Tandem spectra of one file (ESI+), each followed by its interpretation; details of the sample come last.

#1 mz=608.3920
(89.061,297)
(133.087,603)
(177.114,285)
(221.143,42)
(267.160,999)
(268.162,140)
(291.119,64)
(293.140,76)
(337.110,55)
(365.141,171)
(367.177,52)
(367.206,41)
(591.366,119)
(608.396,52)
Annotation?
Precursor loses NH3 to 591.366. [M+NH4]+ of C26H54O14; best candidate, uncertain: HO-PEG13-OH, OCCOCCOCCOCCOCCOCCOCCOCCOCCOCCOCCOCCOCCO. Confidence 0.67. Retention time: 3.4 min.
Chance of each structure for C26H54O14 [M+NH4]+: HO-PEG13-OH, OCCOCCOCCOCCOCCOCCOCCOCCOCCOCCOCCOCCOCCO, p=0.67; something else, p=0.33

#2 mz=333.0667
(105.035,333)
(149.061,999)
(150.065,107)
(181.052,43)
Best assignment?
[M+Na]+ of C12H14N4O4S; best candidate, uncertain: Sulfadimethoxine, COc1cc(NS(=O)(=O)c2ccc(N)cc2)nc(OC)n1. Likely class: Benzene and substituted derivatives. This ion alone may not settle the call. Confidence 0.65. Retention time: 3.9 min.

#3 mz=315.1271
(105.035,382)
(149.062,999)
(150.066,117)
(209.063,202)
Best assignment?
[M+H]+ of C18H18O5, probably Diethylene glycol dibenzoate, O=C(OCCOCCOC(=O)c1ccccc1)c1ccccc1. This scan alone may not settle the call. Confidence 0.71. Retention time: 4.6 min.
Chance of each structure for C18H18O5 [M+H]+: Diethylene glycol dibenzoate, O=C(OCCOCCOC(=O)c1ccccc1)c1ccccc1, p=0.71; something else, p=0.29

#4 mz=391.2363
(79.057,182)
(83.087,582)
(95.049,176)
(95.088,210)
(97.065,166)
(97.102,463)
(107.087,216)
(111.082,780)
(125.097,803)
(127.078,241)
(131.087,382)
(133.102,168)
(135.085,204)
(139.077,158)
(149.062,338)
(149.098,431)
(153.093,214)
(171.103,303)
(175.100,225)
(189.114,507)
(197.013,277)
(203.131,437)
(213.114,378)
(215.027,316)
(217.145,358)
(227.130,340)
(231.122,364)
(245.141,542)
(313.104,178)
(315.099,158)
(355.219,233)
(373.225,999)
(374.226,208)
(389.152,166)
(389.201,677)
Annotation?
Precursor loses H2O to 373.225, 2 H2O to 355.219. Best ion formula, uncertain: C19H35O8+. Retention time: 4.5 min.

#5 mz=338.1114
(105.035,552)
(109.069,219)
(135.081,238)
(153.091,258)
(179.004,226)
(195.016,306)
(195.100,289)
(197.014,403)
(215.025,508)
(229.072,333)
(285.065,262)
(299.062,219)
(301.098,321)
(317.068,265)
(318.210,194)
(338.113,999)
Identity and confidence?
Best ion formula, uncertain: C18H18NaO5+. The selected precursor is its M+1 isotope peak. Retention time: 3.8 min.

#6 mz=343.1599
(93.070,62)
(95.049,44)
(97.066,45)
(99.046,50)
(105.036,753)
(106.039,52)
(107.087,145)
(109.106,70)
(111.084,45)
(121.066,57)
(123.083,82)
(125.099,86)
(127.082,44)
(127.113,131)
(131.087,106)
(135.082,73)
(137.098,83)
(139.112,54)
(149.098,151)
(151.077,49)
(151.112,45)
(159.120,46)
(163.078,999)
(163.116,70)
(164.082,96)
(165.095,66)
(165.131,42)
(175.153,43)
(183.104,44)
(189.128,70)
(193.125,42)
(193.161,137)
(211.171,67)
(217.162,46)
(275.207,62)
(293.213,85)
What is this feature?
Best ion formula, uncertain: C18H20FN4O2+. This scan alone may not settle the call. Confidence 0.77. Retention time: 4.3 min.

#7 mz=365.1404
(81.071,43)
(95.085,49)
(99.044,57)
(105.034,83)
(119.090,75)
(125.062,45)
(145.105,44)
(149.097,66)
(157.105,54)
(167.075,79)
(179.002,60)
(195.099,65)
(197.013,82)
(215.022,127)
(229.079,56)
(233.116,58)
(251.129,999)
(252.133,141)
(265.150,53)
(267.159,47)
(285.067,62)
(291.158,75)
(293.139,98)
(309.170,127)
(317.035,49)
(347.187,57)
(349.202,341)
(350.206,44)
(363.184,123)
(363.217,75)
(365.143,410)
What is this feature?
Likely formula C20H22O5 ([M+Na]+, ion C20H22NaO5+). This ion alone may not settle the call. Confidence 0.85. Retention time: 3.9 min.

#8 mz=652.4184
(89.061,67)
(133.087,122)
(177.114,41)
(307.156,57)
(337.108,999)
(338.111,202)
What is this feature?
Best ion formula, uncertain: C28H62NO15+. Retention time: 3.5 min.

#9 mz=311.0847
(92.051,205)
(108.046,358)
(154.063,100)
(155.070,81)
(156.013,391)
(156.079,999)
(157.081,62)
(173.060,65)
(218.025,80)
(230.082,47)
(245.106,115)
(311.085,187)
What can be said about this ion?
Tentatively Sulfadimethoxine, COc1cc(NS(=O)(=O)c2ccc(N)cc2)nc(OC)n1 or a related isomer (C12H14N4O4S, [M+H]+). This scan alone may not settle the call. Confidence 0.55. Retention time: 3.9 min.
Chance of each structure for C12H14N4O4S [M+H]+: Sulfadimethoxine, COc1cc(NS(=O)(=O)c2ccc(N)cc2)nc(OC)n1, p=0.20; Sulfadoxine, COc1ncnc(NS(=O)(=O)c2ccc(N)cc2)c1OC, p=0.06; something else, p=0.74

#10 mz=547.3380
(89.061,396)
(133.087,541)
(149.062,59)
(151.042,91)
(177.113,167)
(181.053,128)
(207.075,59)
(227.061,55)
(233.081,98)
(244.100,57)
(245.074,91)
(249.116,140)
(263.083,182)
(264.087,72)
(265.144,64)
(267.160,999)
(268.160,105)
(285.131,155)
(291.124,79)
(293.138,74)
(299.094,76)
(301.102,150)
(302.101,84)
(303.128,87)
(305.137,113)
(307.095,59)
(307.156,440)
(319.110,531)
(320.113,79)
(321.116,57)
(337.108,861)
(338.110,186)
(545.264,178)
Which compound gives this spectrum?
Best ion formula, uncertain: C24H51O13+. This scan alone may not settle the call. Much of the strong signal is not assigned to this ion. Retention time: 3.3 min.

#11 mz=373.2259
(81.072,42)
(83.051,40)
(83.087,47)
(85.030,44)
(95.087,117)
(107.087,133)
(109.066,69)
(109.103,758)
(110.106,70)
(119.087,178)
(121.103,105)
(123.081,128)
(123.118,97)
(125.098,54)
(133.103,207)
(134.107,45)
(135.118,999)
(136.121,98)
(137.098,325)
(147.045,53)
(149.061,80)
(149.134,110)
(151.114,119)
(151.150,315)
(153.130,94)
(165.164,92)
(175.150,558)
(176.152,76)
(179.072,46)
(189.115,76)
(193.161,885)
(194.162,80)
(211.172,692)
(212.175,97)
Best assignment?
Precursor loses C6H10O5 to 211.172, C6H12O6 to 193.161. Tentatively CC1=C(CCC(C)OC2OC(CO)C(O)C(O)C2O)C(C)(C)CC(=O)C1 or a related isomer (C19H32O7, [M+H]+). Likely class: Fatty Acyls. This scan alone may not settle the call. Confidence 0.51. Retention time: 3.6 min.
Chance of each structure for C19H32O7 [M+H]+: CC1=C(CCC(C)OC2OC(CO)C(O)C(O)C2O)C(C)(C)CC(=O)C1, p=0.51; something else, p=0.49

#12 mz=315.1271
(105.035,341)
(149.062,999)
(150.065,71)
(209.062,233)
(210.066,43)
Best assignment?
[M+H]+ of C18H18O5, probably Diethylene glycol dibenzoate, O=C(OCCOCCOC(=O)c1ccccc1)c1ccccc1. This scan alone may not settle the call. Confidence 0.71. Retention time: 4.6 min.
Chance of each structure for C18H18O5 [M+H]+: Diethylene glycol dibenzoate, O=C(OCCOCCOC(=O)c1ccccc1)c1ccccc1, p=0.71; something else, p=0.29

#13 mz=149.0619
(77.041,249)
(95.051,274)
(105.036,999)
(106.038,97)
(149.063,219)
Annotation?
Tentative formulas, best first: C6H13O2S+, score 0.23. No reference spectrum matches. Retention time: 4.6 min.

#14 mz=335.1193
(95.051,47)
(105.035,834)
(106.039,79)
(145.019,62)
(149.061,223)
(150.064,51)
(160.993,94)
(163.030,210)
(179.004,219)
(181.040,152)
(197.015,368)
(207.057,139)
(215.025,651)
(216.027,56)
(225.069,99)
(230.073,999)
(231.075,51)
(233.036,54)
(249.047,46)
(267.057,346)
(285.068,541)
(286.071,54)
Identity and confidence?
Precursor loses C5H8 to 267.057. Tentative formulas, best first: C15H19N4O3S+, score 0.15. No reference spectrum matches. Retention time: 3.7 min.

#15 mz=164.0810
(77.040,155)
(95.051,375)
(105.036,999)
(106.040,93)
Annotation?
Best ion formula, uncertain: C10H11O2+. The selected precursor is its M+1 isotope peak. Retention time: 4.5 min.

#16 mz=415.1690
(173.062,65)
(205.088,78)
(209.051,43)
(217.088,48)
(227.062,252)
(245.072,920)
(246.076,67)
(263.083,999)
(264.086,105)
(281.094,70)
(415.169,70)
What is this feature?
Best ion formula, uncertain: C30H23O2+. May be an in-source fragment. Much of the strong signal is not assigned to this ion. Retention time: 3.5 min.

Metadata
Organism or sample type: Homo sapiens
Instrument: maXis
Preparation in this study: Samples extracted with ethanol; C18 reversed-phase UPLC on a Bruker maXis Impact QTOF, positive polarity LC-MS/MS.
Method: C18 RP-UPLC maXis Impact positive mode
Clinical group: healthy late preterm infant
Material: feces
Keywords: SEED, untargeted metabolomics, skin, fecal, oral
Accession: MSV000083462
